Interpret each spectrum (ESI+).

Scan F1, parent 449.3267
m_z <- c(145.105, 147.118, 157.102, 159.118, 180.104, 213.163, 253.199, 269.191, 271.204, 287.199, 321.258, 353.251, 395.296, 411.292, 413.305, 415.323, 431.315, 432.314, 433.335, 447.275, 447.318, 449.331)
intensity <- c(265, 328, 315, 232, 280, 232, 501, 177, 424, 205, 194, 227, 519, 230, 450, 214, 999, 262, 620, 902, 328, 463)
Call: Tentative composition C27H45O5+. Retention time: 4.5 min.

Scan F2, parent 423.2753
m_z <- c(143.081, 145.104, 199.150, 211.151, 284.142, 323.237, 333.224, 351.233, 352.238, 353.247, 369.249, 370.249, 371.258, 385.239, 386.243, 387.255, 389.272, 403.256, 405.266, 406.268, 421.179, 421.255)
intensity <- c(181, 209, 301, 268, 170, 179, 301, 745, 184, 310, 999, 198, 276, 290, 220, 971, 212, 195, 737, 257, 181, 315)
ion <- c(NA, "C11H13+", "C15H19+", "C16H19+", NA, "C23H31O+", "C24H29O+ (H10O5 lost)", "C24H31O2+ (H8O4 lost)", NA, NA, "C24H33O3+ (3 H2O lost)", NA, NA, NA, NA, "C24H35O4+ (2 H2O lost)", NA, NA, "C24H37O5+ (H2O lost)", NA, NA, NA)
Call: Tentative composition C24H39O6+. Class: Steroids and steroid derivatives. Confidence 0.83. Retention time: 4.3 min.
Chance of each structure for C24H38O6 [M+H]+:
CC(CCC(=O)O)C1CCC2C3C(O)CC4CC(O)CCC4(C)C3C(=O)C(O)C12C (10%)
CC(CCC(=O)O)C1CCC2C3C(=O)C(O)C4CC(O)CCC4(C)C3CC(O)C12C (4%)
none of these (86%)

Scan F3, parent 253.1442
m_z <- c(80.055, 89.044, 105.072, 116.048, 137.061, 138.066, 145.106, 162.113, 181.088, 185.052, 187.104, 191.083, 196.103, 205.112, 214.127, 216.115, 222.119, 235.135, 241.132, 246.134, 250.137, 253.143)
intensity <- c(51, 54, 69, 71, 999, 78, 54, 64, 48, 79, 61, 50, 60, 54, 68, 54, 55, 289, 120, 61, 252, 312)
ion <- c(NA, NA, "C8H9+", NA, "C8H9O2+", NA, NA, NA, "C10H13O3+ (C4H8O lost)", NA, NA, NA, NA, NA, NA, NA, NA, "C14H19O3+ (H2O lost)", NA, NA, NA, NA)
Call: Tentative composition C14H21O4+. Confidence 0.59. Retention time: 4.3 min.
Chance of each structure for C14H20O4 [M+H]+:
COc1cc(CCCCCCC(=O)O)ccc1O (in silico) (8%)
ethyl 2-[(3-hydroxy-4-methoxyphenyl)methyl]butanoate, CCOC(=O)C(CC)Cc1ccc(OC)c(O)c1 (5%)
none of these (87%)

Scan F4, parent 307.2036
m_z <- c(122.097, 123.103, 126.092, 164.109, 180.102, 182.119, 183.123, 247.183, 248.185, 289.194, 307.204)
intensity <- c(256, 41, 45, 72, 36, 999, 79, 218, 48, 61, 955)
ion <- c("C8H12N+", NA, "C7H12NO+", "C10H14NO+", NA, "C10H16NO2+", NA, "C15H23N2O+ (C2H4O2 lost)", NA, "C17H25N2O2+ (H2O lost)", "C17H27N2O3+ (precursor)")
Call: Tentative composition C17H27N2O3+. Confidence 0.51. Retention time: 4.4 min.

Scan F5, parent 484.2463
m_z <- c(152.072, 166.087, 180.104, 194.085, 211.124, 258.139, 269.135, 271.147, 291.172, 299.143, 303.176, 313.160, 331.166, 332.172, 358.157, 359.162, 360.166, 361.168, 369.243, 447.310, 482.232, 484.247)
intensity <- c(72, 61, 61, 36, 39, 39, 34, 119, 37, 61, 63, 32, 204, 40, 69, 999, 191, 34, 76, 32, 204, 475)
ion <- c("C8H10NO2+", "C9H12NO2+", "C10H14NO2+", NA, NA, NA, NA, "C16H19N2O2+", NA, "C17H19N2O3+", NA, NA, "C18H23N2O4+", NA, NA, "C19H23N2O5+", NA, NA, "C24H33O3+", NA, NA, "C26H34N3O6+ (precursor)")
Call: Tentative composition C26H34N3O6+. Confidence 0.66. Retention time: 4.5 min.

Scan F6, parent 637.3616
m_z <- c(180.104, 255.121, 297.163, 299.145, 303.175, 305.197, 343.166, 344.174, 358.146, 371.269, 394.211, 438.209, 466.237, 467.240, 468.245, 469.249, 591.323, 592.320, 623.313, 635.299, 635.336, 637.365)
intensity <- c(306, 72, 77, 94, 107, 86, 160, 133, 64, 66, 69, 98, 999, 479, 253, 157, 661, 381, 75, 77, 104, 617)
ion <- c("C10H14NO2+", NA, NA, "C22H19O+", NA, NA, NA, "C16H26NO7+", NA, NA, NA, "C24H28N3O5+", "C26H32N3O5+", NA, "C27H34NO6+", "C25H33N4O5+", "C33H43N4O6+ (C2H6O lost)", NA, NA, NA, NA, "C35H49N4O7+ (precursor)")
Call: Tentative composition C35H49N4O7+. Confidence 0.69. Retention time: 4.2 min.

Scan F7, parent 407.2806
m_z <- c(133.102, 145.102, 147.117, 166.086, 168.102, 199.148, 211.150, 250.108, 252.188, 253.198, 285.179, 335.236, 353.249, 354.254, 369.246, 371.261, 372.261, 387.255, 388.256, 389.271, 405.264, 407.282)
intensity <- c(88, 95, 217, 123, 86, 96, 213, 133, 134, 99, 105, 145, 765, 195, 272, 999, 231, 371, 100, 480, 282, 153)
ion <- c("C10H13+", "C11H13+", "C11H15+", NA, NA, "C15H19+", "C16H19+", NA, NA, NA, NA, "C24H31O+ (H8O4 lost)", "C24H33O2+ (3 H2O lost)", NA, NA, "C24H35O3+ (2 H2O lost)", NA, NA, NA, "C24H37O4+ (H2O lost)", NA, "C24H39O5+ (precursor)")
Call: Tentatively 3-Dehydrocholic acid, CC(CCC(=O)O)C1CCC2C3C(O)CC4CC(=O)CCC4(C)C3CC(O)C12C or a related isomer (C24H38O5, [M+H]+). Class: Steroids and steroid derivatives. Confidence 0.51. Retention time: 4.4 min.
Chance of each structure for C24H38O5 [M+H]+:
3-Dehydrocholic acid, CC(CCC(=O)O)C1CCC2C3C(O)CC4CC(=O)CCC4(C)C3CC(O)C12C (24%)
none of these (76%)

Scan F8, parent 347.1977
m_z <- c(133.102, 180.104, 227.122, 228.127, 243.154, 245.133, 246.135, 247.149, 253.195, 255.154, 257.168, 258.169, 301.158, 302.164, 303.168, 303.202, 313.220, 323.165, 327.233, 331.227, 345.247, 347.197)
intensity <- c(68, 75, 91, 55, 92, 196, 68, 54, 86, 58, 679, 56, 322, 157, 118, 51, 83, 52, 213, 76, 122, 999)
ion <- c("C10H13+", "C10H14NO2+", "C14H15N2O+", "C11H18NO4+", NA, NA, NA, "C14H19N2O2+", NA, "C16H19N2O+ (C3H8O3 lost)", "C16H21N2O+ (C3H6O3 lost)", NA, "C17H21N2O3+ (C2H6O lost)", NA, NA, NA, NA, NA, NA, NA, NA, "C19H27N2O4+ (precursor)")
Call: Tentative composition C19H27N2O4+. This scan alone may not settle the call. Confidence 0.75. Retention time: 4.5 min.
Chance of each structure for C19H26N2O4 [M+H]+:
CCCCC1C(C(=O)OCC)=C(Nc2ccccc2)C(=O)N1CCO (10%)
none of these (90%)

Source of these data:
Source: Mus musculus
Mass spectrometer: maXis
Study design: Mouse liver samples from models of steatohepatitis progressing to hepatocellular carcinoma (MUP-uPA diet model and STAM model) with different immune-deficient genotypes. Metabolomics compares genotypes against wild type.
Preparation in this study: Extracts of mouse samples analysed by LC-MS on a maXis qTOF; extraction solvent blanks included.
Genotype: Cd8a knockout
Model: MUP-uPA
Title: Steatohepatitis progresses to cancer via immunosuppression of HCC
